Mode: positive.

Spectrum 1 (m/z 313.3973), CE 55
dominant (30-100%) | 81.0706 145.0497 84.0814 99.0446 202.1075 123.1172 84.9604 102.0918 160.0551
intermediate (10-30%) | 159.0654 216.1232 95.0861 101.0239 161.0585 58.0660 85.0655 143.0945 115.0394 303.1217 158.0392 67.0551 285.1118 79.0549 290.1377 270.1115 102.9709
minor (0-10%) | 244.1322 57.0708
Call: Fragments with one fitting formula: 102.0918 C5H12NO+, 101.0239 C4H5O3+, 99.0446 C5H7O2+, 95.0861 C7H11+, 85.0655 C5H9O+, 84.0814 C5H10N+, 81.0706 C6H9+, 79.0549 C6H7+. Often a marker: 84.0814 (lysine or pipecolate immonium); isomers are possible. The spectrum may be mixed. Eluted at 242 s.

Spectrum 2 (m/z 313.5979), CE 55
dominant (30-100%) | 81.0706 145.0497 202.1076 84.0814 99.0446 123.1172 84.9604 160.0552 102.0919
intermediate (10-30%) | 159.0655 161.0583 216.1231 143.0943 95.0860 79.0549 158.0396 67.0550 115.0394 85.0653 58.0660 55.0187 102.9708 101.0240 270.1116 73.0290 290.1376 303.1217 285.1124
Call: Fragments with one fitting formula: 102.0919 C5H12NO+, 101.0240 C4H5O3+, 99.0446 C5H7O2+, 95.0860 C7H11+, 85.0653 C5H9O+, 84.0814 C5H10N+, 81.0706 C6H9+, 79.0549 C6H7+, 73.0290 C3H5O2+, 67.0550 C5H7+. Often a marker: 84.0814 (lysine or pipecolate immonium); isomers are possible. The spectrum may be mixed. Eluted at 241 s.

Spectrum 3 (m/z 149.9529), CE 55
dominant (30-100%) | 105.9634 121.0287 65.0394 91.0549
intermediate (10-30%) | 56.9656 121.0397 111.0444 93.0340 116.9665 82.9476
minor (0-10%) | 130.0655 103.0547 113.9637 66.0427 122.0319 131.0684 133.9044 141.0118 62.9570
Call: Neutral losses: CO2 to 105.9634. Eluted at 239 s.

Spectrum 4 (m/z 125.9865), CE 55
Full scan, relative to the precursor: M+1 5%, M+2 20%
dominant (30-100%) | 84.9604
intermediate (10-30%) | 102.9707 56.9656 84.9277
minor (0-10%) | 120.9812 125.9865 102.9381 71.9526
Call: Probably not a sample metabolite as such: calcium adduct ion, CaC3H4NO2+. (p = 0.65). Eluted at 236 s.

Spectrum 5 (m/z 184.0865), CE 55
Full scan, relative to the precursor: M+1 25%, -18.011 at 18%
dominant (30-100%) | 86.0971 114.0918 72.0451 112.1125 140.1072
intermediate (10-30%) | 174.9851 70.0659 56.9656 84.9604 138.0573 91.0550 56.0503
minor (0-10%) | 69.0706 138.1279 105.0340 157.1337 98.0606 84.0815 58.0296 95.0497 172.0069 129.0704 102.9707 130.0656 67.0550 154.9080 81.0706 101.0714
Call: Fragments with one fitting formula: 114.0918 C6H12NO+, 91.0550 C7H7+. Eluted at 236 s.

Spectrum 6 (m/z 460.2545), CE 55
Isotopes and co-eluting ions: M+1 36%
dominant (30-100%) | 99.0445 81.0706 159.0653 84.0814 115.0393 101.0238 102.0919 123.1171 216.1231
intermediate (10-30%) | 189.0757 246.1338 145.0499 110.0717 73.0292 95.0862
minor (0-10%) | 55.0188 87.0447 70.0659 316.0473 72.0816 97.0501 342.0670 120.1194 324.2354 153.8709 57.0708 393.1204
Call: Fragments with one fitting formula: 145.0499 C6H9O4+, 123.1171 C9H15+, 115.0393 C5H7O3+, 110.0717 C5H8N3+, 102.0919 C5H12NO+, 101.0238 C4H5O3+, 99.0445 C5H7O2+, 95.0862 C7H11+, 87.0447 C4H7O2+, 84.0814 C5H10N+, 81.0706 C6H9+, 73.0292 C3H5O2+, 72.0816 C4H10N+. Often a marker: 84.0814 (lysine or pipecolate immonium); isomers are possible. Eluted at 238 s.

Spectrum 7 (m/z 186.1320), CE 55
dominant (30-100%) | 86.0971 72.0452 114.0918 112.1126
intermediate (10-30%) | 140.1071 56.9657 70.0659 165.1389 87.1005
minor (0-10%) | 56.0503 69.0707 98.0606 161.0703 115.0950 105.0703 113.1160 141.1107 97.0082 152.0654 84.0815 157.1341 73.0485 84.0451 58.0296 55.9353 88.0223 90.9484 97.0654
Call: Ion formula C9H17N2O2+; adduct and structure open. The selected precursor is its M+1 isotope peak. (p = 0.96). Eluted at 235 s.

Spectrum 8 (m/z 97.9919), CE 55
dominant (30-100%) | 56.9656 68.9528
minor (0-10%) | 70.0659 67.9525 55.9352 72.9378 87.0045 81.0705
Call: Reads as inorganic or metal-containing ion. (p = 0.80) The spectrum may be mixed. Eluted at 236 s.

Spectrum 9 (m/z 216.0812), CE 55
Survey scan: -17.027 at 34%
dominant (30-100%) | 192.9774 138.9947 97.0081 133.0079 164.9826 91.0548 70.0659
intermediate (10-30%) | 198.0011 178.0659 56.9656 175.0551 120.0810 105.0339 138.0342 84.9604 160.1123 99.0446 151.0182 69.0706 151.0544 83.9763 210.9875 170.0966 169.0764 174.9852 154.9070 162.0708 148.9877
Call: Neutral losses: C6H6 to 138.0342. Fragments with one fitting formula: 120.0810 C8H10N+, 99.0446 C5H7O2+, 91.0548 C7H7+, 70.0659 C4H8N+, 69.0706 C5H9+. Often a marker: 120.0810 (phenylalanine immonium), 91.0548 (benzyl or tropylium), 70.0659 (proline immonium); isomers are possible. Eluted at 240 s.

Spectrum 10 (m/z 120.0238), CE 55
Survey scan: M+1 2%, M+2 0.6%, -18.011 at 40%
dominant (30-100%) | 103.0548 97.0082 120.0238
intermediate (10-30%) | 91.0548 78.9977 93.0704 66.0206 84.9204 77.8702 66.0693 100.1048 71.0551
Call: Unassigned. Eluted at 239 s.

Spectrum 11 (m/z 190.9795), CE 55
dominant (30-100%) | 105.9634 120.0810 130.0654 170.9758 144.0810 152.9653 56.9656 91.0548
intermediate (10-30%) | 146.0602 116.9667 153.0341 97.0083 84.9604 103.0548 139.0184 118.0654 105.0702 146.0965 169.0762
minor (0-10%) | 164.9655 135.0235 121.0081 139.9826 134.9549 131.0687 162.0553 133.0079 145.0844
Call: No annotation. Eluted at 237 s.

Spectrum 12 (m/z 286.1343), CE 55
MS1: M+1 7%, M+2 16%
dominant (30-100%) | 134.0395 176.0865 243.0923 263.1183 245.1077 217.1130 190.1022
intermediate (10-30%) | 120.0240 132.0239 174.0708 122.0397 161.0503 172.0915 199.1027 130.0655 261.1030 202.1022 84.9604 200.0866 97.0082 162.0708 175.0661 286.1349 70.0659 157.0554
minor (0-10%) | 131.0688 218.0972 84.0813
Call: Fragments with one fitting formula: 130.0655 C9H8N+, 84.0813 C5H10N+, 70.0659 C4H8N+. Often a marker: 130.0655 (indole methylene); isomers are possible. Eluted at 234 s.

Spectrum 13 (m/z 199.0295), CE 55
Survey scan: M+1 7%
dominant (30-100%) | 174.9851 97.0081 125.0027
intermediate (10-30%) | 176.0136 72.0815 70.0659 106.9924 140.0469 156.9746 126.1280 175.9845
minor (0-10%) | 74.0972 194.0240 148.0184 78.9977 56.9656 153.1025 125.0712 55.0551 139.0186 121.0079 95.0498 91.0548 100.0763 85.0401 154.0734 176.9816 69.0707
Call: Unknown. Eluted at 238 s.

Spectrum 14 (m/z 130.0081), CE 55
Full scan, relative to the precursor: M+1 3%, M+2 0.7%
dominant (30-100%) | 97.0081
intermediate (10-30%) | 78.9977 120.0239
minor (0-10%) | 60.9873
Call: Probably not a sample metabolite as such: aluminium adduct ion, AlC3H5NO3+. (p = 0.52). Eluted at 241 s.

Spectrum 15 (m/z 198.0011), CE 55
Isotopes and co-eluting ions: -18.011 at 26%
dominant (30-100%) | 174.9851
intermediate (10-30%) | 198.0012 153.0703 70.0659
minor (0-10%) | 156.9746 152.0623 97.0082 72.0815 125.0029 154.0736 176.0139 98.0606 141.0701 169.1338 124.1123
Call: Not annotated. Eluted at 236 s.

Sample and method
Organism or sample type: Bacteroides thetaiotaomicron
Mass spectrometer: Thermo Q-Exactive HF
Material: microbial cells
Strain: ATCC 29148
Time: 24 h
Treatment: 13C-labelled inulin tracer
Method: Fmoc-derivatization-LC-HRMS
Data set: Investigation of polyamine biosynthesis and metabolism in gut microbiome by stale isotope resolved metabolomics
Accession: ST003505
